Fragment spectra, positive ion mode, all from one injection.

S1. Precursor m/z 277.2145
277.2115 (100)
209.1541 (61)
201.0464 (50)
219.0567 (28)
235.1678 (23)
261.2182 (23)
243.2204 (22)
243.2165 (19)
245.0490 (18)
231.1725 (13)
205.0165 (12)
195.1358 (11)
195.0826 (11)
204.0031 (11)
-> Losses from the precursor: C3H6 to 235.1678, C2H6O to 231.1725. No formula scored well. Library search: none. Eluted at 0.9 min.

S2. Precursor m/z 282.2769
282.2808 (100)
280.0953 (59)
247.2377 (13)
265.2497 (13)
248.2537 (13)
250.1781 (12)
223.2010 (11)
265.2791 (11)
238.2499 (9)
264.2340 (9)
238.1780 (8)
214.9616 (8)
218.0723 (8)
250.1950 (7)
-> Losses from the precursor: NH3 to 265.2497, H2O + NH3 to 247.2377, C3H9N to 223.2010. No formula scored well. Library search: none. Eluted at 1.1 min.

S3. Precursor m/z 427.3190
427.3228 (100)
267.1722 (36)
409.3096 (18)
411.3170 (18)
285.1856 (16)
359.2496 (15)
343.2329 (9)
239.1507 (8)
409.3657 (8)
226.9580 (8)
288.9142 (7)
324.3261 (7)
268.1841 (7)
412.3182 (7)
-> Losses from the precursor: C5H8 to 359.2496. No formula scored well. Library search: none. Eluted at 1.5 min.

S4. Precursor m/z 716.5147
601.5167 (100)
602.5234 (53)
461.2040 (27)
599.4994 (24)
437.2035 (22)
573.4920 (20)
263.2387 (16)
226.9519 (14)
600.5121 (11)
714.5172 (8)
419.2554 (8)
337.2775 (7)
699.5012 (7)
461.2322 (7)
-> Formula candidates: C42H70NO8+, score 0.30. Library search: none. Eluted at 1.9 min.

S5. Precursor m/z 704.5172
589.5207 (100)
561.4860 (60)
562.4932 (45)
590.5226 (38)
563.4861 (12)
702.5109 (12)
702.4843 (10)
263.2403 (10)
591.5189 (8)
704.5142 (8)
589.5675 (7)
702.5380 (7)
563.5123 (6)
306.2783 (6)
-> Formula candidates: C41H70NO8+, score 0.34. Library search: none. Eluted at 2.1 min.

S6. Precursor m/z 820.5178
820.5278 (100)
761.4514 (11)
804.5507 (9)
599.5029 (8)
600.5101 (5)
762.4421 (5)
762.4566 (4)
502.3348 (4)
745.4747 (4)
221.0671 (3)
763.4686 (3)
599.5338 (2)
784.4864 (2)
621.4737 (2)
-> Losses from the precursor: 2 H2O to 784.4864, C2H5NO2 to 745.4747. No formula scored well. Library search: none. Eluted at 2.1 min.

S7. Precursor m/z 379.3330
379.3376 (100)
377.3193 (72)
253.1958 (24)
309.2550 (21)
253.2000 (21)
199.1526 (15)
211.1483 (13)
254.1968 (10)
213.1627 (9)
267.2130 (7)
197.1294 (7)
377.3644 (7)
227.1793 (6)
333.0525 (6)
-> Formula candidates: C23H43N2O2+, score 0.11. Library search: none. Eluted at 2.6 min.

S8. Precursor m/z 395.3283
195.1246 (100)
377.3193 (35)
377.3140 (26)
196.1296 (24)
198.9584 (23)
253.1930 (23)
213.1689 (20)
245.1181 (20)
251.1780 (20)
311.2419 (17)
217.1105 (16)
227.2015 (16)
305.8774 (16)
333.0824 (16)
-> Losses from the precursor: H2O to 377.3140. Formula candidates: C23H43N2O3+, score 0.62. The first would be C23H42N2O3 as [M+H]+. Assuming C23H43N2O3+: peaks explained: 377.3193 C23H41N2O2+, 377.3140 C23H41N2O2+, 253.1930 C14H25N2O2+, 251.1780 C14H23N2O2+, 227.2015 C14H27O2+. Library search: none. Eluted at 4.3 min.

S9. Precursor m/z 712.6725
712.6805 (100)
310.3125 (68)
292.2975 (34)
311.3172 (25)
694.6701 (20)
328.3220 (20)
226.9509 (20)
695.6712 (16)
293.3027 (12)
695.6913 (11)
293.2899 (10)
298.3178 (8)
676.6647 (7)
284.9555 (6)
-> Formula candidates: C47H86NO3+, score 0.09. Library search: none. Eluted at 5.8 min.

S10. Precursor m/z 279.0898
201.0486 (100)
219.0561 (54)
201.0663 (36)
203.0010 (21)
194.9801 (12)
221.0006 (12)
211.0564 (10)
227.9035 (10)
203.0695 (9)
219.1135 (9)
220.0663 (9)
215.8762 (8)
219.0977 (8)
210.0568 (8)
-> Formula candidates: C14H16ClN2O2+, score 0.10. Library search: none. Eluted at 6.3 min.

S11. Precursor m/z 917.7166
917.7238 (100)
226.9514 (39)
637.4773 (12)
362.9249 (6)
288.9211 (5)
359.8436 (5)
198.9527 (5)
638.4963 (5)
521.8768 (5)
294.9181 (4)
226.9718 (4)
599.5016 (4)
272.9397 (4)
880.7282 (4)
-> Ion formula probably C57H98NaO7+. Another ion of the same compound would help confirm this. Eluted at 6.5 min.

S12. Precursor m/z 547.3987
305.1402 (100) "C17H21O5+"
226.9519 (32)
306.1412 (25)
323.1531 (16) "C17H23O6+"
211.0201 (7)
305.1758 (7) "C18H25O4+"
305.2092 (6) "C19H29O3+"
324.1497 (5)
323.1381 (5)
242.9235 (5)
471.8036 (5)
273.9461 (5)
408.9236 (5)
381.8075 (4)
-> C33H55O6+; most likely C33H54O6 as [M+H]+. No structure assigned. This scan alone may not settle the call. Eluted at 8.7 min.
Possible structures for C33H54O6 [M+H]+ (probability): Tris(2-ethylhexyl)trimellitate, CCCCC(CC)COC(=O)c1ccc(C(=O)OCC(CC)CCCC)c(C(=O)OCC(CC)CCCC)c1 (0.31) | trioctyl benzene-1,2,4-tricarboxylate, CCCCCCCCOC(=O)c1ccc(C(=O)OCCCCCCCC)c(C(=O)OCCCCCCCC)c1 (0.08) | tris(2-methylheptyl) benzene-1,2,4-tricarboxylate, CCCCCC(C)COC(=O)c1ccc(C(=O)OCC(C)CCCCC)c(C(=O)OCC(C)CCCCC)c1 (0.04) | other (0.57)

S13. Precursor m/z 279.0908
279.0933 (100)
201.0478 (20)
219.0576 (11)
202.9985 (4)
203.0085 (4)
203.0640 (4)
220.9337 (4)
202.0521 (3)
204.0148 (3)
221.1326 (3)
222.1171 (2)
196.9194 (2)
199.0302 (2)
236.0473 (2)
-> Formula candidates: C14H16ClN2O2+, score 0.34. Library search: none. Eluted at 8.8 min.

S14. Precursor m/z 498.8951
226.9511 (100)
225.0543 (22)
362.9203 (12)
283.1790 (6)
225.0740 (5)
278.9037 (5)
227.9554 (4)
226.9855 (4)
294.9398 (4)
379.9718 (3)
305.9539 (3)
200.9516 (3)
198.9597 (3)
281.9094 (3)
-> Reads as inorganic or metal-containing ion. Eluted at 9.0 min.

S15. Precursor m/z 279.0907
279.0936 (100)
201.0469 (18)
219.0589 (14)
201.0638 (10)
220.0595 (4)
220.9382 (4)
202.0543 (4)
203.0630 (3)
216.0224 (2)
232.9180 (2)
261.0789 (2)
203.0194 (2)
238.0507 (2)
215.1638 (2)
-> Losses from the precursor: H2O to 261.0789. Formula candidates: C14H16ClN2O2+, score 0.37. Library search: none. Eluted at 9.4 min.

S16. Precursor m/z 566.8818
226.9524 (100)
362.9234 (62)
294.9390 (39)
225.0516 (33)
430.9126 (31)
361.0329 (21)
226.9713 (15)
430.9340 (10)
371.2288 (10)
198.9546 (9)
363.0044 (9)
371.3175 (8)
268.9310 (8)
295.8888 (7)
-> Reads as inorganic or metal-containing ion. Eluted at 9.8 min.

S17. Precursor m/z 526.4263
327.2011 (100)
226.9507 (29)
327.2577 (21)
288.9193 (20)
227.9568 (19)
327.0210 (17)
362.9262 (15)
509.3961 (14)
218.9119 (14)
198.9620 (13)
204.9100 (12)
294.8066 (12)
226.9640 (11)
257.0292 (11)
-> Losses from the precursor: NH3 to 509.3961. Formula candidates: C29H56N3O5+, score 0.13. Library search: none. Eluted at 10.3 min.

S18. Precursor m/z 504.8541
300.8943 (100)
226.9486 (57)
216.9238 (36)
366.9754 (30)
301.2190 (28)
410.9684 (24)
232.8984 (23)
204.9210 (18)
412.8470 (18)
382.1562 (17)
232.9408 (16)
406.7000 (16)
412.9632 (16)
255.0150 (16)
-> Formula candidates: C10H11BrKO12S2+, score 0.68. The first would be C10H11BrO12S2 as [M+K]+. Assuming C10H11BrKO12S2+: fragment formulas: 412.8470 C6H6BrO12S2+, 204.9210 C3H2KO6S+. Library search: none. Eluted at 10.3 min.

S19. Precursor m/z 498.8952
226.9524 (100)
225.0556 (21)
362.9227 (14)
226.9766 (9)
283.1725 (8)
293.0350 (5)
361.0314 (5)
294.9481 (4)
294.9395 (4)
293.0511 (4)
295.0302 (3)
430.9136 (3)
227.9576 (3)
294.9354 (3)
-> Reads as inorganic or metal-containing ion. Eluted at 11.6 min.

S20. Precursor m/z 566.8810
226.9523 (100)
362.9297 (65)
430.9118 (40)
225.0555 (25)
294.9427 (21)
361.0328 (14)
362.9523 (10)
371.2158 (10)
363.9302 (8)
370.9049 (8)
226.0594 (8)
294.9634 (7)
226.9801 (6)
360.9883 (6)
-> Reads as inorganic or metal-containing ion. Eluted at 12.5 min.

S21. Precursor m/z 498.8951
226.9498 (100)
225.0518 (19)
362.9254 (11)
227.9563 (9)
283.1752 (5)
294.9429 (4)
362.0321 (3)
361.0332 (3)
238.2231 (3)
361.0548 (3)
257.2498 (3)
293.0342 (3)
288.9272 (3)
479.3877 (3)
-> Reads as inorganic or metal-containing ion. Eluted at 12.8 min.

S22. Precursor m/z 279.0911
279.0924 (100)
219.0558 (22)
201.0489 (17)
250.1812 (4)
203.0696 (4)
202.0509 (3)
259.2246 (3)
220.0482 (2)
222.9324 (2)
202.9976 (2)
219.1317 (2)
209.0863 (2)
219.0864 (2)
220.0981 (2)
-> Formula candidates: C14H16ClN2O2+, score 0.15. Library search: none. Eluted at 13.4 min.

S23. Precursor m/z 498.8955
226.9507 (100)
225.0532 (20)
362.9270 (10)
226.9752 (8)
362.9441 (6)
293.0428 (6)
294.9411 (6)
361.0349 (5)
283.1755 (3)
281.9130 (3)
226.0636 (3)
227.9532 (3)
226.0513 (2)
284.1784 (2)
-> Reads as inorganic or metal-containing ion. Eluted at 14.1 min.

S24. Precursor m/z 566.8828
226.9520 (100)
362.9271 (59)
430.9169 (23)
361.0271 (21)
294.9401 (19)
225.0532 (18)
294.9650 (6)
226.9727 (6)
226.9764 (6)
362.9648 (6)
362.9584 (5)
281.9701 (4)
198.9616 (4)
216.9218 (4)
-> Reads as inorganic or metal-containing ion. Eluted at 14.4 min.

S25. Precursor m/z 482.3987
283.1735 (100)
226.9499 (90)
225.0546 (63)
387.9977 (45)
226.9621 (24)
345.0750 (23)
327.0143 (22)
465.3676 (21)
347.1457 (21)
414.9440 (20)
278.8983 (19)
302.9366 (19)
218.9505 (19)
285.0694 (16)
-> Losses from the precursor: NH3 to 465.3676. No formula scored well. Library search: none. Eluted at 14.8 min.

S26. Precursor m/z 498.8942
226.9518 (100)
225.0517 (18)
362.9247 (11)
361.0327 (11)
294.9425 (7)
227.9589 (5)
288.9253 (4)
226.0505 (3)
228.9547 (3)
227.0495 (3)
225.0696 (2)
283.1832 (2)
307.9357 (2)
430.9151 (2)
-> Reads as inorganic or metal-containing ion. Eluted at 15.2 min.

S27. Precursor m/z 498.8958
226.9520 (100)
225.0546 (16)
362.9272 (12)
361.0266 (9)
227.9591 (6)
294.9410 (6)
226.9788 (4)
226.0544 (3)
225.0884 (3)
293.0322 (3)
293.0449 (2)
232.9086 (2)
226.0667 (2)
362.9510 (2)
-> Reads as inorganic or metal-containing ion. Eluted at 16.2 min.

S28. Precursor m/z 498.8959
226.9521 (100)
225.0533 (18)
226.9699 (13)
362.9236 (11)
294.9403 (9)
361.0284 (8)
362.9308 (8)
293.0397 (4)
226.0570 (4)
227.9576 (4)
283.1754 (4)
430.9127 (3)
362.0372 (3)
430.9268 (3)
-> Reads as inorganic or metal-containing ion. Eluted at 17.2 min.

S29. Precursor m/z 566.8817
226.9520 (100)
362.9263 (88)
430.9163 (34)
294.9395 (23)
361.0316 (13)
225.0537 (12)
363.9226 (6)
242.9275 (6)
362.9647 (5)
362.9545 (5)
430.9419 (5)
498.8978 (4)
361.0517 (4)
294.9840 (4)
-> Reads as inorganic or metal-containing ion. Eluted at 18.0 min.

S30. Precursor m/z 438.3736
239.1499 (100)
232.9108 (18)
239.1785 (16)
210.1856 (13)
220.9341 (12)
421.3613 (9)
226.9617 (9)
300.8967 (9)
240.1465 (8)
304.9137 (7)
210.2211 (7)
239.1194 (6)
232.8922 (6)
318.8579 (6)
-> Formula candidates: C25H48N3O3+, score 0.10. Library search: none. Eluted at 19.8 min.

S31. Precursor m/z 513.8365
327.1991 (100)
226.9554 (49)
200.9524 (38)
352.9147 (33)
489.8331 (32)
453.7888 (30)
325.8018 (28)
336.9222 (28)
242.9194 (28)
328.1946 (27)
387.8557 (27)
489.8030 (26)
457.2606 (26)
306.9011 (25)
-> No formula scored well. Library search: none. Eluted at 20.1 min.
